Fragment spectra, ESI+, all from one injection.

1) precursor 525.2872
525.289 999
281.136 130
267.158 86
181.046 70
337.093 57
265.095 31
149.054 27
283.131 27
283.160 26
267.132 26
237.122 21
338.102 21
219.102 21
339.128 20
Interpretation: Ion formula probably C22H46NaO12+. This ion alone may not settle the call. Elutes at 168 s.

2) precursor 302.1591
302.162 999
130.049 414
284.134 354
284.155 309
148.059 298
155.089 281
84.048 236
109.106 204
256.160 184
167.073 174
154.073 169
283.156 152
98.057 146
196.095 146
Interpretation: Ion formula C14H24NO6+; adduct and structure open. This scan alone may not settle the call. Elutes at 168 s.

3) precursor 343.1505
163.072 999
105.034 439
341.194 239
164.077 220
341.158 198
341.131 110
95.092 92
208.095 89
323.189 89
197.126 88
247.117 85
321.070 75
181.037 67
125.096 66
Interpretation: Ion formula probably C20H23O5+. Much of the strong signal is not assigned to this ion. Elutes at 170 s.

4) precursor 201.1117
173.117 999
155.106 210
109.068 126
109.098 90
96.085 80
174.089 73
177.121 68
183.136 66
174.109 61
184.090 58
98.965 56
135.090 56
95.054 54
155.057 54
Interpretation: Ion formula probably C10H17O4+. Elutes at 171 s.
Candidates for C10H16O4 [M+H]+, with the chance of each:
- Camphoric acid, CC1(C(=O)O)CCC(C(=O)O)C1(C)C, p=6%
- 2-methyl-3-pent-3-enylbutanedioic acid, CC=CCCC(C(=O)O)C(C)C(=O)O, p=4%
- other, p=90%
Peak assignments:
- 173.117 C9H17O3+ loss of CO
- 155.106 C9H15O2+ loss of CH2O2

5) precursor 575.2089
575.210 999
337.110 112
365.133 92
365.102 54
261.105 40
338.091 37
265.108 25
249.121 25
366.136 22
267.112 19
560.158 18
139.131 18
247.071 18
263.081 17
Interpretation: Ion formula probably C27H36NaO12+. This scan alone may not settle the call. Elutes at 171 s.
Peak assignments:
- 575.210 C27H36NaO12+ precursor
- 365.133 C20H22NaO5+
- 265.108 C14H17O5+
- 247.071 C15H12NaO2+

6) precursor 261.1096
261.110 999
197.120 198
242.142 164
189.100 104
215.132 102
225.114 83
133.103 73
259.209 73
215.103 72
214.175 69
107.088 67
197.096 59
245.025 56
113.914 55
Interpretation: Ion formula probably C13H18NaO4+. This ion alone may not settle the call. Elutes at 171 s.

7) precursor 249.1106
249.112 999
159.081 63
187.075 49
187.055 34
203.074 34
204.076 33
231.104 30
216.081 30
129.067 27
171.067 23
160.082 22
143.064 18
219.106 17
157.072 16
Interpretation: Ion formula probably C14H17O4+. Elutes at 172 s.

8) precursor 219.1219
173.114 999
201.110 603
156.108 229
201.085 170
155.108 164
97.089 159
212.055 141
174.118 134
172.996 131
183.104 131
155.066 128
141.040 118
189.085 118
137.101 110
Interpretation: Ion formula C10H19O5+; adduct and structure open. This scan alone may not settle the call. Elutes at 172 s.

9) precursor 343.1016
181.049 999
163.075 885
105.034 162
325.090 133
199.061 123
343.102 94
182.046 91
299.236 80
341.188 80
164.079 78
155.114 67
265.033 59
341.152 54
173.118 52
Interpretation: Ion formula probably C15H19O9+. Elutes at 173 s.
Peak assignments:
- 343.102 C15H19O9+ precursor
- 325.090 C15H17O8+ loss of H2O
- 265.033 C12H9O7+ loss of C3H10O2
- 199.061 C9H11O5+ loss of C6H8O4
- 181.049 C9H9O4+ loss of C6H10O5
- 163.075 C10H11O2+ loss of C5H8O7
- 105.034 C7H5O+

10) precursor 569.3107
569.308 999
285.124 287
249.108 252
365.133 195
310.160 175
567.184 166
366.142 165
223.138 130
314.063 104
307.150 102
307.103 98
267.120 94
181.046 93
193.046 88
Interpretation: [M+Na]+ of C24H50O13; best candidate, uncertain: dodecaethylene glycol, OCCOCCOCCOCCOCCOCCOCCOCCOCCOCCOCCOCCO. This ion alone may not settle the call. Elutes at 174 s.
Peak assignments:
- 365.133 C11H25O13+

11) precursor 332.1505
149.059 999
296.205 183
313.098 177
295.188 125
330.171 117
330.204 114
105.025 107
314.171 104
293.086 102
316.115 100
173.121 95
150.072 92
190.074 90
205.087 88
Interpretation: Ion formula C18H22NO5+; adduct and structure open. This scan alone may not settle the call. Elutes at 174 s.

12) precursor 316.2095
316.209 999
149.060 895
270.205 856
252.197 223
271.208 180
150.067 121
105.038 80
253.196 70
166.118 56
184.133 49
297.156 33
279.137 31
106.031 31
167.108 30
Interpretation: Ion formula probably C16H30NO5+. Elutes at 175 s.
Peak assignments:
- 316.209 C16H30NO5+ precursor
- 270.205 C15H28NO3+ loss of CH2O2
- 252.197 C15H26NO2+ loss of CH2O2 + H2O
- 184.133 C10H18NO2+ loss of C6H12O3
- 149.060 C9H9O2+ loss of C7H21NO3

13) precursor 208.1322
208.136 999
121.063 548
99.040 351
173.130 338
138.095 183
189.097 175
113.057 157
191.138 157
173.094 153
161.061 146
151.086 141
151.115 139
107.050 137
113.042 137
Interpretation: No confident formula. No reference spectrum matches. Elutes at 175 s.

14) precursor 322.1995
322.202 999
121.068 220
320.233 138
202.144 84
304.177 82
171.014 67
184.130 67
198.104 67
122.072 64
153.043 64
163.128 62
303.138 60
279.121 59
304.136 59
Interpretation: Ion formula probably C18H28NO4+. This scan alone may not settle the call. Elutes at 175 s.

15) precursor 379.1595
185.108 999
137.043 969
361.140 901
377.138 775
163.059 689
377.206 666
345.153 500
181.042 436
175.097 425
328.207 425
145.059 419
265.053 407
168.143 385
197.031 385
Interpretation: By mass alone: 145.059 C5H9N2O3+. No confident formula. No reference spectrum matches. Elutes at 176 s.

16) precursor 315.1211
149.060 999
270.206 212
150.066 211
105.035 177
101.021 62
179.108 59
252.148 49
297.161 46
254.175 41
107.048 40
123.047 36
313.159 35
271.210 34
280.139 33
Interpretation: Likely Diethylene glycol dibenzoate, O=C(OCCOCCOC(=O)c1ccccc1)c1ccccc1 (C18H18O5, [M+H]+). This scan alone may not settle the call. Elutes at 177 s.
Candidates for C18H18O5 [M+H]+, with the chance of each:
- Diethylene glycol dibenzoate, O=C(OCCOCCOC(=O)c1ccccc1)c1ccccc1, p=86%
- other, p=14%
Peak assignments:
- 179.108 C11H15O2+ loss of C7H4O3
- 149.060 C9H9O2+ loss of C9H10O3
- 105.035 C7H5O+ benzoyl

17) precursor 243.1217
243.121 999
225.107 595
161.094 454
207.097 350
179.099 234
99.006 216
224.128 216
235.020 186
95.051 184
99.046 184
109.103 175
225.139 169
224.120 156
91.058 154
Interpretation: Ion formula probably C12H19O5+. This scan alone may not settle the call. Much of the strong signal is not assigned to this ion. Elutes at 178 s.

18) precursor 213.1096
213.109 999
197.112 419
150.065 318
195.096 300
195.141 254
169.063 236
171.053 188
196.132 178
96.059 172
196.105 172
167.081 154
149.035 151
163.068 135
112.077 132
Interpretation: Formula candidates: C6H17N2O6+ (39% of fragment height). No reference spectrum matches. Elutes at 178 s.

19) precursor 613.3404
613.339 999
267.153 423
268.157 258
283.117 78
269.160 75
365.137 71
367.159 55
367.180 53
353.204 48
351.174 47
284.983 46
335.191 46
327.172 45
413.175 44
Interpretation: Ion formula C26H54NaO14+; adduct and structure open. This ion alone may not settle the call. Elutes at 178 s.

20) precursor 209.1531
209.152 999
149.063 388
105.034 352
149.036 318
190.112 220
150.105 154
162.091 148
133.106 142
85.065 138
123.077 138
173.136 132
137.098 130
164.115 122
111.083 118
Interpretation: Ion formula C13H21O2+; adduct and structure open. This scan alone may not settle the call. Elutes at 180 s.

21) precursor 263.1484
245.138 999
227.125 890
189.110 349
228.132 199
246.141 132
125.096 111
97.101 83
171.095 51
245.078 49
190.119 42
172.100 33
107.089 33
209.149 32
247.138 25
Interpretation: Ion C12H23O6+, likely [M+H]+ of C12H22O6; structure open. This scan alone may not settle the call. Elutes at 180 s.
Peak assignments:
- 245.138 C12H21O5+ loss of H2O
- 227.125 C12H19O4+ loss of 2 H2O
- 125.096 C8H13O+ loss of C4H10O5
- 97.101 C7H13+ loss of C5H10O6

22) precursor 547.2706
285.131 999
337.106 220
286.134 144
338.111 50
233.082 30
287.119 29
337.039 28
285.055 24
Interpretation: Tentatively the lipid MG 9:1;O2 (C12H22O6, [2M+Na]+). This ion alone may not settle the call. Elutes at 181 s.

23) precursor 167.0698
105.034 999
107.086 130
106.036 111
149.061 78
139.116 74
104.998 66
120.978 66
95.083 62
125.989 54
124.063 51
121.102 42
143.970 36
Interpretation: [M+H]+ of C9H10O3; best candidate, uncertain: 2-Hydroxyethyl benzoate, O=C(OCCO)c1ccccc1. Elutes at 181 s.
Candidates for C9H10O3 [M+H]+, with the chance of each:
- 2-Hydroxyethyl benzoate, O=C(OCCO)c1ccccc1, p=64%
- 2-phenyl-1,3-dioxolan-2-ol, OC1(c2ccccc2)OCCO1, p=3%
- other, p=33%
Peak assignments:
- 149.061 C9H9O2+ loss of H2O
- 105.034 C7H5O+ loss of C2H6O2

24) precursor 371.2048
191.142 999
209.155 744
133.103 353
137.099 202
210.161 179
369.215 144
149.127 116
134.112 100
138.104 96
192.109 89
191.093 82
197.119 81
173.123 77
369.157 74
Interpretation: Ion formula probably C19H31O7+. Elutes at 181 s.
Peak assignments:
- 209.155 C13H21O2+ loss of C6H10O5
- 197.119 C11H17O3+ loss of C8H14O4
- 191.142 C13H19O+ loss of C6H12O6
- 191.093 C8H15O5+ loss of C11H16O2
- 133.103 C10H13+

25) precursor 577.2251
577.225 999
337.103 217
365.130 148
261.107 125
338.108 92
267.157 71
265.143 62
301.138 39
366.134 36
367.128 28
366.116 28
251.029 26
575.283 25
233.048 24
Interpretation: Ion C27H38NaO12+, likely [M+Na]+ of C27H38O12; structure open. This ion alone may not settle the call. Elutes at 182 s.
Peak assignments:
- 577.225 C27H38NaO12+ precursor
- 337.103 C18H18NaO5+
- 251.029 C13H8NaO4+
- 233.048 C5H13O10+

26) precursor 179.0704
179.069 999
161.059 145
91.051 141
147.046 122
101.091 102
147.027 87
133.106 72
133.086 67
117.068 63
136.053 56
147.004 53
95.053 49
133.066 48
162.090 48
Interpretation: Tentatively Coniferyl aldehyde, COc1cc(C=CC=O)ccc1O or a related isomer (C10H10O3, [M+H]+). Elutes at 182 s.

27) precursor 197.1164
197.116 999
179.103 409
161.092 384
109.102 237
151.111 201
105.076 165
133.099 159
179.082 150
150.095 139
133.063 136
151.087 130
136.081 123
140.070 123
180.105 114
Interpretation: Ion formula probably C11H17O3+. Elutes at 184 s.

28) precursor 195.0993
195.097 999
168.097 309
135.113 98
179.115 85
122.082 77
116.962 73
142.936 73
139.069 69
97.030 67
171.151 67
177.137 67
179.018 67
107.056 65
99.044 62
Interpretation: No confident formula. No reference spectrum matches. Elutes at 185 s.

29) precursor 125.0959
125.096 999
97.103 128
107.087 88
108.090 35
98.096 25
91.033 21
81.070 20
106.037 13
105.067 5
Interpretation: Ion C8H13O+, likely [M+H]+ of C8H12O; structure open. Elutes at 186 s.

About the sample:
Species: Homo sapiens
MS platform: maXis
Preparation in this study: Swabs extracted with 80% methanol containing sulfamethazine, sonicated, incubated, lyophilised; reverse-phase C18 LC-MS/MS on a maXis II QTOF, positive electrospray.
Run details: material: skin swab; treatment: decomposition of donor body outdoors; extract: 80% methanol; clinical group: deceased; method: reverse phase C18, positive ESI, maXis II
Data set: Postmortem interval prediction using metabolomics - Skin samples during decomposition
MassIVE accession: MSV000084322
